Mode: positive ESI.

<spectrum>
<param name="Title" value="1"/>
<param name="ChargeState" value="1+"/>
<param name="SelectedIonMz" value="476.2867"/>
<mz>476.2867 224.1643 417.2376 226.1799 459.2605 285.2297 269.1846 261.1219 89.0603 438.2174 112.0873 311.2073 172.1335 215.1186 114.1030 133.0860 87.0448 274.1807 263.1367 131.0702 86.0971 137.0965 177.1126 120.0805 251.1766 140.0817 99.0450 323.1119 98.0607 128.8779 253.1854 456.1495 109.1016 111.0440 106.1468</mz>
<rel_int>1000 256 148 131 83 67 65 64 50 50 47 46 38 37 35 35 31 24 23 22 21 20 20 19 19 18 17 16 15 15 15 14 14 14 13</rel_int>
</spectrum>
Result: Ion formula probably C24H38N5O5+. (p = 0.60). Retention time: 5.3 min.
Peak formulas, by exact mass: 476.2867 C24H38N5O5+ precursor; 459.2605 C24H35N4O5+ (loss of NH3); 417.2376 C21H31N5O4+•; 285.2297 C14H29N4O2+ (loss of C10H9NO3); 274.1807 C17H24NO2+; 269.1846 C12H23N5O2+•; 263.1367 C9H19N4O5+; 261.1219 C12H15N5O2+•; 251.1766 C14H23N2O2+; 224.1643 C13H22NO2+; 215.1186 C13H15N2O+; 172.1335 C9H18NO2+; 140.0817 C6H10N3O+; 137.0965 C9H13O+; 131.0702 C6H11O3+; 120.0805 C8H10N+; 114.1030 C5H12N3+; 112.0873 C5H10N3+; 111.0440 C6H7O2+; 109.1016 C8H13+; 99.0450 C5H7O2+; 98.0607 C5H8NO+; 87.0448 C4H7O2+; 86.0971 C5H12N+

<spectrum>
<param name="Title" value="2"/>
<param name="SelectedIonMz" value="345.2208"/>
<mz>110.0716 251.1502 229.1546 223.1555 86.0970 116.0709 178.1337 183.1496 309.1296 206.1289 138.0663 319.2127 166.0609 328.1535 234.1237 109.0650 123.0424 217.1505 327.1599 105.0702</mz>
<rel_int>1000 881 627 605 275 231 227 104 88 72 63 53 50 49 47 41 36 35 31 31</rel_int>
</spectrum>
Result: Low-mass fragments fit 138.0663 C6H8N3O+, 116.0709 C5H10NO2+, 110.0716 C5H8N3+, 86.0970 C5H12N+. No confident formula. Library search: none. Retention time: 5.3 min.

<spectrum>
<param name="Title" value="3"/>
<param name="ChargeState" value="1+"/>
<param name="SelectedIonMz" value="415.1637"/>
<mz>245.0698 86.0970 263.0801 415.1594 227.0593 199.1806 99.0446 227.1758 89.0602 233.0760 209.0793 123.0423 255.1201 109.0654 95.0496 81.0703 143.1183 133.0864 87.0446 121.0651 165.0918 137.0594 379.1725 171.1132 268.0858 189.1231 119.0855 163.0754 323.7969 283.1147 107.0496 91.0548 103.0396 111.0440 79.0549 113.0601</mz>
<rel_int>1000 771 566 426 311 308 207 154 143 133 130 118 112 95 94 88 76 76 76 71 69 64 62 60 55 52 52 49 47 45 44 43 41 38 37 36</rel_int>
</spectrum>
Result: Low-mass fragments fit 171.1132 C8H15N2O2+, 165.0918 C10H13O2+, 143.1183 C7H15N2O+, 133.0864 C6H13O3+, 121.0651 C8H9O+, 119.0855 C9H11+, 109.0654 C7H9O+, 99.0446 C5H7O2+, 95.0496 C6H7O+, 89.0602 C4H9O2+, 87.0446 C4H7O2+, 86.0970 C5H12N+, 81.0703 C6H9+. No confident formula. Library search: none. Retention time: 5.4 min.

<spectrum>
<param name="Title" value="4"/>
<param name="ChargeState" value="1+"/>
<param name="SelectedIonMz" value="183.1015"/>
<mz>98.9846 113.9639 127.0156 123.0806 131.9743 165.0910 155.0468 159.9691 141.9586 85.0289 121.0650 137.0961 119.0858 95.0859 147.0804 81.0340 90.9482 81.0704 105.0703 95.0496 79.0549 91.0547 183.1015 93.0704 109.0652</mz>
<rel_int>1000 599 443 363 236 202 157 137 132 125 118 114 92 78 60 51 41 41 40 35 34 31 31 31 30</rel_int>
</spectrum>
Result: Ion C10H15O3+, likely [M+H]+ of C10H14O3; structure open. Some main peaks are unassigned, so the spectrum may be mixed. Retention time: 5.4 min.

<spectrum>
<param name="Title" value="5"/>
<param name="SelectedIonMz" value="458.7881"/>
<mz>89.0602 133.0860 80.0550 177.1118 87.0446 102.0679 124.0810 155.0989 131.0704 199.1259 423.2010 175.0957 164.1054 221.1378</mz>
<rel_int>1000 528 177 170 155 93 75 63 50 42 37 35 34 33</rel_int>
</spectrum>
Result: Low-mass fragments fit 133.0860 C6H13O3+, 131.0704 C6H11O3+, 89.0602 C4H9O2+, 87.0446 C4H7O2+. No confident formula. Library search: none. Retention time: 5.4 min.

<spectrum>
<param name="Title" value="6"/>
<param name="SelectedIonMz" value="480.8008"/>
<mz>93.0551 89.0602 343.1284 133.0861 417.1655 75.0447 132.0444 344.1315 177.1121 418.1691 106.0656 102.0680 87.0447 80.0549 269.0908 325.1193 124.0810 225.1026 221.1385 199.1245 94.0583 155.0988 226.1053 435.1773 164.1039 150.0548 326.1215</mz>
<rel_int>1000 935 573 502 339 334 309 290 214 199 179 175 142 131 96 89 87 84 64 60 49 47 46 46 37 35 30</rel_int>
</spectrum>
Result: Low-mass fragments fit 133.0861 C6H13O3+, 132.0444 C8H6NO+, 106.0656 C7H8N+, 93.0551 C3H9O3+, 89.0602 C4H9O2+, 87.0447 C4H7O2+, 75.0447 C3H7O2+. No confident formula. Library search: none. Retention time: 5.5 min.

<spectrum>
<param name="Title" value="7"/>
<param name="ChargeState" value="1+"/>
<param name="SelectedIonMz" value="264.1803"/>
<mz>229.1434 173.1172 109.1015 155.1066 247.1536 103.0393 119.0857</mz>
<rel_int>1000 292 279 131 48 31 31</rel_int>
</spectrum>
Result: Tentatively the lipid MG 9:1;O (C12H22O5, [M+NH4]+). (p = 0.56). Retention time: 5.5 min.
Peak formulas, by exact mass: 229.1434 C12H21O4+ (loss of H2O + NH3); 173.1172 C9H17O3+ (loss of C3H9NO2); 155.1066 C9H15O2+ (loss of C3H11NO3); 109.1015 C8H13+ (loss of C4H13NO5)

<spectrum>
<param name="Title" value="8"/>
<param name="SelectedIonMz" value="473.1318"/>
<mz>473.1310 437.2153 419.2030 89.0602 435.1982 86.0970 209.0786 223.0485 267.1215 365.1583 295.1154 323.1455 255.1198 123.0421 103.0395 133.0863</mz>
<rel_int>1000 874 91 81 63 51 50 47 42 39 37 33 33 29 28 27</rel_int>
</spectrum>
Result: Ion formula probably C21H26KN2O8+. Another ion of the same compound would help confirm this. Retention time: 5.5 min.

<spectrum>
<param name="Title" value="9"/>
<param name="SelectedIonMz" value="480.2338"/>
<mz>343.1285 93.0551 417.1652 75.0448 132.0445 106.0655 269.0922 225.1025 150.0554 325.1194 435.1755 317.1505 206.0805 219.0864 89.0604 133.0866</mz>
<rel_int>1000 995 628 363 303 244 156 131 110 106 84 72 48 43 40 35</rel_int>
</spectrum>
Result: Low-mass fragments fit 106.0655 C7H8N+, 93.0551 C3H9O3+, 75.0448 C3H7O2+. No confident formula. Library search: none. Retention time: 5.5 min.

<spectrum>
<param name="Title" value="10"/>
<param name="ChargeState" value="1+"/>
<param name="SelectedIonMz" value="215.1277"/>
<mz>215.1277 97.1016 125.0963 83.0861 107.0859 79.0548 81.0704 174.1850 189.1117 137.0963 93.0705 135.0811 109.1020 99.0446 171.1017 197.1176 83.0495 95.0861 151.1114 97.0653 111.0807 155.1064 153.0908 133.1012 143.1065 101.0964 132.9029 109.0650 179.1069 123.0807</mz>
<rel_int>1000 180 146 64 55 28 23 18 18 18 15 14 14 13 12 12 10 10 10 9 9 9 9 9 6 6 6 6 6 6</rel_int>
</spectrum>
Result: [M+H]+ of C11H18O4; best candidate, uncertain: Ethylene azelate, O=C1CCCCCCCC(=O)OCCO1. (p = 0.51). Retention time: 5.5 min.
Peak formulas, by exact mass: 215.1277 C11H19O4+ precursor; 197.1176 C11H17O3+ (loss of H2O); 189.1117 C9H17O4+ (loss of C2H2); 171.1017 C9H15O3+ (loss of C2H4O); 155.1064 C9H15O2+ (loss of C2H4O2); 153.0908 C9H13O2+ (loss of C2H6O2); 151.1114 C10H15O+ (loss of CH2O2 + H2O); 137.0963 C9H13O+ (loss of C2H6O3); 135.0811 C9H11O+ (loss of C2H8O3); 133.1012 C10H13+ (loss of CH6O4); 125.0963 C8H13O+ (loss of C3H6O3); 111.0807 C7H11O+ (loss of C4H8O3); 109.1020 C8H13+ (loss of C3H6O4); 107.0859 C8H11+ (loss of C3H8O4); 99.0446 C5H7O2+ (loss of C6H12O2); 97.1016 C7H13+ (loss of C4H6O4); 97.0653 C6H9O+ (loss of C5H10O3); 95.0861 C7H11+ (loss of C4H8O4); 93.0705 C7H9+ (loss of C4H10O4); 83.0861 C6H11+ (loss of C5H8O4); 83.0495 C5H7O+ (loss of C6H12O3); 81.0704 C6H9+ (loss of C5H10O4); 79.0548 C6H7+ (loss of C5H12O4)
Candidates, with the chance of each: Ethylene azelate, O=C1CCCCCCCC(=O)OCCO1 as [M+H]+ 51%; 9-(2-hydroxyethoxy)-9-oxononanoic acid, O=C(O)CCCCCCCC(=O)OCCO as [M+H-H2O]+ (in silico) 5%; none of these 44%

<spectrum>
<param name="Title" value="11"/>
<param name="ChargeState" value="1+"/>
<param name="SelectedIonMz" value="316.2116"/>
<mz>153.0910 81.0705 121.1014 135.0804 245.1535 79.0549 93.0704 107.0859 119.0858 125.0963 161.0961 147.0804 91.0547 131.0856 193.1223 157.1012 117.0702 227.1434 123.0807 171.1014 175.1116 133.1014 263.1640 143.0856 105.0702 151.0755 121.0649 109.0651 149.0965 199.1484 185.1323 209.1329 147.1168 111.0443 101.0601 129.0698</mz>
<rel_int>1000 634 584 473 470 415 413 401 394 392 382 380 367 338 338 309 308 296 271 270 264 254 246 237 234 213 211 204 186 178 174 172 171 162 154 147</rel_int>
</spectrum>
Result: Ion C16H30NO5+, likely [M+NH4]+ of C16H26O5; structure open. (p = 0.87). Retention time: 5.6 min.
Peak formulas, by exact mass: 263.1640 C16H23O3+ (loss of 2 H2O + NH3); 245.1535 C16H21O2+ (loss of H9NO3); 227.1434 C16H19O+ (loss of H11NO4); 199.1484 C15H19+ (loss of CH11NO5); 185.1323 C14H17+ (loss of C2H13NO5); 171.1014 C9H15O3+ (loss of C7H15NO2); 161.0961 C11H13O+ (loss of C5H17NO4); 157.1012 C12H13+ (loss of C4H17NO5); 153.0910 C9H13O2+ (loss of C7H17NO3); 151.0755 C9H11O2+ (loss of C7H19NO3); 149.0965 C10H13O+ (loss of C6H17NO4); 147.1168 C11H15+ (loss of C5H15NO5); 147.0804 C10H11O+ (loss of C6H19NO4); 143.0856 C11H11+ (loss of C5H19NO5); 135.0804 C9H11O+ (loss of C7H19NO4); 133.1014 C10H13+ (loss of C6H17NO5); 131.0856 C10H11+ (loss of C6H19NO5); 129.0698 C10H9+ (loss of C6H21NO5); 125.0963 C8H13O+ (loss of C8H17NO4); 123.0807 C8H11O+ (loss of C8H19NO4); 121.1014 C9H13+ (loss of C7H17NO5); 121.0649 C8H9O+ (loss of C8H21NO4); 119.0858 C9H11+ (loss of C7H19NO5); 117.0702 C9H9+ (loss of C7H21NO5); 111.0443 C6H7O2+; 109.0651 C7H9O+; 107.0859 C8H11+; 105.0702 C8H9+; 101.0601 C5H9O2+; 93.0704 C7H9+; 91.0547 C7H7+; 81.0705 C6H9+; 79.0549 C6H7+

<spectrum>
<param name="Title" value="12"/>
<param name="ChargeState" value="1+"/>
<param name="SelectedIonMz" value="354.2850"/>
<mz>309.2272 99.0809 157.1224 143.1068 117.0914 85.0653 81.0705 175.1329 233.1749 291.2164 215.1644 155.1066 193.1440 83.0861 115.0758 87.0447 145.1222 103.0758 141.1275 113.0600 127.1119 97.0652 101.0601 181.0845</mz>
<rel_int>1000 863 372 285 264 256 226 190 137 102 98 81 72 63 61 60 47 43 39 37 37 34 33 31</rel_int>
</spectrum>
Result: Ion C17H40NO6+, likely [M+NH4]+ of C17H36O6; structure open. (p = 0.79). Retention time: 5.7 min.
Peak formulas, by exact mass: 309.2272 C15H33O6+ (loss of C2H7N); 193.1440 C9H21O4+ (loss of C8H19NO2); 175.1329 C9H19O3+ (loss of C8H21NO3); 157.1224 C9H17O2+ (loss of C8H23NO4); 155.1066 C9H15O2+ (loss of C8H25NO4); 145.1222 C8H17O2+; 143.1068 C8H15O2+; 117.0914 C6H13O2+; 115.0758 C6H11O2+; 103.0758 C5H11O2+; 99.0809 C6H11O+; 87.0447 C4H7O2+; 85.0653 C5H9O+; 83.0861 C6H11+; 81.0705 C6H9+

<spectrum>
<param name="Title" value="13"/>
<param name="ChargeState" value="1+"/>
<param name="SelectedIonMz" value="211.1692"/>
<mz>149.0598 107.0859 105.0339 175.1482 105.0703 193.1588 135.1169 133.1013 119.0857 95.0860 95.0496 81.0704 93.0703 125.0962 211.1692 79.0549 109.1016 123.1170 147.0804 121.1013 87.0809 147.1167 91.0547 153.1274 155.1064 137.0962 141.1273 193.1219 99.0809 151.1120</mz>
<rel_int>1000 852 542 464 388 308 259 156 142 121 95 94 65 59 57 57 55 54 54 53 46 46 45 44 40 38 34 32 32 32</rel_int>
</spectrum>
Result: Ion C13H23O2+, likely [M+H]+ of C13H22O2; structure open. (p = 0.92). Retention time: 5.7 min.
Peak formulas, by exact mass: 211.1692 C13H23O2+ precursor; 193.1588 C13H21O+ (loss of H2O); 175.1482 C13H19+ (loss of 2 H2O); 153.1274 C10H17O+ (loss of C3H6O); 147.1167 C11H15+ (loss of C2H8O2); 135.1169 C10H15+ (loss of C3H8O2); 133.1013 C10H13+ (loss of C3H10O2); 125.0962 C8H13O+ (loss of C5H10O); 123.1170 C9H15+ (loss of C4H8O2); 121.1013 C9H13+ (loss of C4H10O2); 109.1016 C8H13+ (loss of C5H10O2); 107.0859 C8H11+ (loss of C5H12O2); 105.0703 C8H9+ (loss of C5H14O2); 95.0860 C7H11+ (loss of C6H12O2); 95.0496 C6H7O+ (loss of C7H16O); 93.0703 C7H9+ (loss of C6H14O2); 91.0547 C7H7+ (loss of C6H16O2); 87.0809 C5H11O+ (loss of C8H12O); 81.0704 C6H9+ (loss of C7H14O2); 79.0549 C6H7+ (loss of C7H16O2)

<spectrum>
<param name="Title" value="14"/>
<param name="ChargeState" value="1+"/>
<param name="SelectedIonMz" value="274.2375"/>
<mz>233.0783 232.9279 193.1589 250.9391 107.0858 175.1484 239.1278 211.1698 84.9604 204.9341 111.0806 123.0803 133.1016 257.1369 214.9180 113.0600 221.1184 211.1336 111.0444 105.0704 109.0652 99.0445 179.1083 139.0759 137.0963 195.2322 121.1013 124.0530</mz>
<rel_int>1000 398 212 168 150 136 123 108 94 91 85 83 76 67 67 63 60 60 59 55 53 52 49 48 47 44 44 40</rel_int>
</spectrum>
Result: No confident formula. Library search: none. Retention time: 5.8 min.

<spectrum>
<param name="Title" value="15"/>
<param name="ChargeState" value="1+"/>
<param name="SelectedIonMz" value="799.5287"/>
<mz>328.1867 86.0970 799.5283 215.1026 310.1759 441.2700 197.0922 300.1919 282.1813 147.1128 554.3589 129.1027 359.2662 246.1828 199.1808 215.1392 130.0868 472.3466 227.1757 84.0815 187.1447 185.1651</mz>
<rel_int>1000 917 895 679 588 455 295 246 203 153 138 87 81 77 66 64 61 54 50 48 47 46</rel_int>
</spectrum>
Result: Low-mass fragments fit 147.1128 C6H15N2O2+, 130.0868 C6H12NO2+, 129.1027 C6H13N2O+, 86.0970 C5H12N+. No confident formula. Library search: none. Retention time: 5.8 min.

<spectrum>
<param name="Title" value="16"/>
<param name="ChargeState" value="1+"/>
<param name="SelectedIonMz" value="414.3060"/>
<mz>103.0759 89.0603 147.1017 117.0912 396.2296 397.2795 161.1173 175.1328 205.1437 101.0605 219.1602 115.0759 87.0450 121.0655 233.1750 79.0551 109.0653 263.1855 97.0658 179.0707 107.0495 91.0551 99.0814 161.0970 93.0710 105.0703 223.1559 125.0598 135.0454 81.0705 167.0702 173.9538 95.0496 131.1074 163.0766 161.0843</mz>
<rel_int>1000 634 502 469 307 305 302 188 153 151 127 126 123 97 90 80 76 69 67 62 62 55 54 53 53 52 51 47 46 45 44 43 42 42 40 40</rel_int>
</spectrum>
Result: Ion C19H44NO8+, likely [M+NH4]+ of C19H40O8; structure open. Class: Organooxygen compounds. (p = 0.89). Retention time: 5.8 min.
Peak formulas, by exact mass: 397.2795 C19H41O8+ (loss of NH3); 219.1602 C11H23O4+ (loss of C8H21NO4); 205.1437 C10H21O4+; 179.0707 C10H11O3+; 175.1328 C9H19O3+; 167.0702 C9H11O3+; 163.0766 C10H11O2+; 161.1173 C8H17O3+; 161.0970 C11H13O+; 147.1017 C7H15O3+; 135.0454 C8H7O2+; 131.1074 C7H15O2+; 125.0598 C7H9O2+; 121.0655 C8H9O+; 117.0912 C6H13O2+; 115.0759 C6H11O2+; 109.0653 C7H9O+; 107.0495 C7H7O+; 105.0703 C8H9+; 103.0759 C5H11O2+; 101.0605 C5H9O2+; 99.0814 C6H11O+; 97.0658 C6H9O+; 95.0496 C6H7O+; 93.0710 C7H9+; 91.0551 C7H7+; 89.0603 C4H9O2+; 87.0450 C4H7O2+; 81.0705 C6H9+; 79.0551 C6H7+

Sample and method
Organism or sample type: Pseudo-nitzschia antarctica
Mass spectrometer: Q Exactive
Extract: 20% methanol
Method: Q Exactive, positive mode, top5 DDA
Material: cell extract
Title: Pseudonitzschia Cell Extracts 191228
